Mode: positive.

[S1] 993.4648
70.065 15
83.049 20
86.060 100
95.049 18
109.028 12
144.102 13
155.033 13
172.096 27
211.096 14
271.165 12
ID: Fragments with one fitting formula: 172.096 C8H14NO3+, 155.033 C7H7O4+, 144.102 C7H14NO2+, 109.028 C6H5O2+, 95.049 C6H7O+, 86.060 C4H8NO+, 83.049 C5H7O+, 70.065 C4H8N+. Possible markers: 70.065 (proline immonium). tR 3.6 min.

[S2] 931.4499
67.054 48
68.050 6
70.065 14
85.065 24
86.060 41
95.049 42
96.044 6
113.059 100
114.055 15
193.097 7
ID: Fragments with one fitting formula: 114.055 C5H8NO2+, 113.059 C6H9O2+, 96.044 C5H6NO+, 95.049 C6H7O+, 86.060 C4H8NO+, 85.065 C5H9O+, 70.065 C4H8N+, 68.050 C4H6N+, 67.054 C5H7+. tR 3.4 min.

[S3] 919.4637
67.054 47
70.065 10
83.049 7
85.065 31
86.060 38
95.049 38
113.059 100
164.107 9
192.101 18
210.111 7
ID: Fragments with one fitting formula: 164.107 C10H14NO+, 113.059 C6H9O2+, 95.049 C6H7O+, 86.060 C4H8NO+, 85.065 C5H9O+, 83.049 C5H7O+, 70.065 C4H8N+, 67.054 C5H7+. tR 3.4 min.

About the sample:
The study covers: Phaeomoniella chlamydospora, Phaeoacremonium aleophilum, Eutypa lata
Instrument: Q Exactive
Material: fungal culture extract
Data set: Fungal Siderophores
